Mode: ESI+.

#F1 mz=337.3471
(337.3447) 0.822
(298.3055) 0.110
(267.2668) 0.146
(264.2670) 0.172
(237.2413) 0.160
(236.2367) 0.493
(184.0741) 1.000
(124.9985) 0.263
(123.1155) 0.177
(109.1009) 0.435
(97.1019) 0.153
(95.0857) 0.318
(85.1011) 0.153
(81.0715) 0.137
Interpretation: By mass alone: 109.1009 C8H13+, 95.0857 C7H11+, 85.1011 C6H13+. Retention time: 10.1 min.

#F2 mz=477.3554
(477.3547) 1.000 C27H50NaO5+ (precursor)
(339.2888) 0.064 C21H39O3+
(337.2714) 0.057 C19H38NaO3+
(335.2575) 0.031 C21H35O3+
(173.1159) 0.102 C9H17O3+
Interpretation: Ion formula probably C27H50NaO5+. Retention time: 10.1 min.

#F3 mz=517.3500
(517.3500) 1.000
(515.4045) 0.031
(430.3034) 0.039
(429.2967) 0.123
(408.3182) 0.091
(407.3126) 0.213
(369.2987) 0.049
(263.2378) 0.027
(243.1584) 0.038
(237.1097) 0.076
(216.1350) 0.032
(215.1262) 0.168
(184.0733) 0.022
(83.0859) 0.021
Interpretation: By mass alone: 83.0859 C6H11+. Retention time: 10.2 min.

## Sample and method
Source given for the study: food metagenome
MS platform: maXis
Sample: extract: ethanol-water (9:1); material: beverage; food category: beverage_nonalcoholic; setting: liquid; method: C18 reverse phase UHPLC, ESI positive, Bruker maXis impact HD
Title: GFOP - Food - Beverage - Data set 1
